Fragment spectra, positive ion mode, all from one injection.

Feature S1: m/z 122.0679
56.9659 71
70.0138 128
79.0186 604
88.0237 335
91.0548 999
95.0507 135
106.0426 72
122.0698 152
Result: Best ion formula, uncertain: C8H9O+. The selected precursor is its M+1 isotope peak. Collision energy 35.

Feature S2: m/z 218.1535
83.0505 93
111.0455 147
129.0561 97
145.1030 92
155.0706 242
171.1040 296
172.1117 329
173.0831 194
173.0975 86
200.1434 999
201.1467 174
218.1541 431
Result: Tentatively 1-(2,3-dihydro-1H-inden-5-yl)-2-(methylamino)butan-1-one, CCC(NC)C(=O)c1ccc2c(c1)CCC2 or a related isomer (C14H19NO, [M+H]+). Collision energy 35.
Ranked candidates for C14H19NO [M+H]+: 41% 1-(2,3-dihydro-1H-inden-5-yl)-2-(methylamino)butan-1-one, CCC(NC)C(=O)c1ccc2c(c1)CCC2 | 3% 1-(2,3-dihydro-1H-inden-5-yl)-2-(ethylamino)propan-1-one, CCNC(C)C(=O)c1ccc2c(c1)CCC2 | 56% other
Peak formulas, by exact mass: m/z 218.1541 precursor | m/z 200.1434 C14H18N+ (loss of H2O) | m/z 172.1117 C12H14N+ (loss of C2H6O) | m/z 171.1040 C12H13N+•

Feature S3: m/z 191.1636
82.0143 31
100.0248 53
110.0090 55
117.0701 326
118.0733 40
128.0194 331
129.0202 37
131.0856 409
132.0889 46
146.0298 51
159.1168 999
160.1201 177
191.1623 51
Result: Best ion formula, uncertain: C10H23O3+. The call may need more than this one scan. Some main peaks are unassigned, so the spectrum may be mixed. Collision energy 35.

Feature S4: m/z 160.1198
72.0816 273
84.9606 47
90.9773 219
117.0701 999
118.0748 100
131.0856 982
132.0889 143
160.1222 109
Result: Unassigned. Collision energy 35.

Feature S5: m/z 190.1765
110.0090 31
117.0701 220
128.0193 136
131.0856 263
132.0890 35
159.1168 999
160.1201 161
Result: No annotation. Collision energy 35.

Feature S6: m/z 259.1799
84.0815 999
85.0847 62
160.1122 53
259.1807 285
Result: Best ion formula, uncertain: C16H23N2O+. Collision energy 35.
Peak formulas, by exact mass: m/z 259.1807 precursor | m/z 160.1122 C11H14N+ (loss of C5H9NO) | m/z 84.0815 C5H10N+

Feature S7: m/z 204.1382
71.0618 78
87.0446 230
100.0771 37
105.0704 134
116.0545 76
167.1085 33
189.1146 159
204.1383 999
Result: Best ion formula, uncertain: C13H18NO+. The call may need more than this one scan. Collision energy 35.

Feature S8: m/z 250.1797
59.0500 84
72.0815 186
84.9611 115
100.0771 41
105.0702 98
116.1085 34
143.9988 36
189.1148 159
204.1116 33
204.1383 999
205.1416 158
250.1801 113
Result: Losses from the precursor: C2H6O to 204.1383. Low-mass fragments fit 105.0702 C8H9+. Formula candidates: C15H24NO2+, score 0.34. Collision energy 35.

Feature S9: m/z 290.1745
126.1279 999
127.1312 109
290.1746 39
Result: Best ion formula, uncertain: C17H24NO3+. Collision energy 35.
Peak formulas, by exact mass: m/z 290.1746 precursor | m/z 126.1279 C8H16N+

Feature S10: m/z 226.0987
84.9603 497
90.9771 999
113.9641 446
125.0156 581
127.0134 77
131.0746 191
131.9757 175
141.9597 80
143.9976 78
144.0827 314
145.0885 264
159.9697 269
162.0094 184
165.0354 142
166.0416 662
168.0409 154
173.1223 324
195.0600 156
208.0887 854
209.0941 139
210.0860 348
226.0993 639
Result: Likely formula C12H16ClNO ([M+H]+, ion C12H17ClNO+). Some main peaks are unassigned, so the spectrum may be mixed. Collision energy 35.

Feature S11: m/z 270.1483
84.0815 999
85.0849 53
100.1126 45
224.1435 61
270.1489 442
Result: Likely formula C17H19NO2 ([M+H]+, ion C17H20NO2+). Collision energy 35.
Peak formulas, by exact mass: m/z 270.1489 precursor | m/z 224.1435 C16H18N+ (loss of CH2O2) | m/z 100.1126 C6H14N+ | m/z 84.0815 C5H10N+

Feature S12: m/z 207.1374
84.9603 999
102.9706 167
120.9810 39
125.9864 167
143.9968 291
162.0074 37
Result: Best ion formula, uncertain: C13H19O2+. Another ion of the same compound would help confirm this. Some main peaks are unassigned, so the spectrum may be mixed. Collision energy 35.

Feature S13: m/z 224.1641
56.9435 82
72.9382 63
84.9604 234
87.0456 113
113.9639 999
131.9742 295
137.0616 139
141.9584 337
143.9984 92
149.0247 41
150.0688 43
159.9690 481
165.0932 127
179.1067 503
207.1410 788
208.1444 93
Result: The ion is C13H22NO2+. Some main peaks are unassigned, so the spectrum may be mixed. Collision energy 35.

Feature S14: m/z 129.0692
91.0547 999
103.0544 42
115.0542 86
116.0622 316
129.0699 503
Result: Low-mass fragments fit 115.0542 C9H7+, 91.0547 C7H7+. Collision energy 35.

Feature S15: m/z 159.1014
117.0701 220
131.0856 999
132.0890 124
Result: Best ion formula, uncertain: C8H15O3+. Some main peaks are unassigned, so the spectrum may be mixed. Collision energy 35.
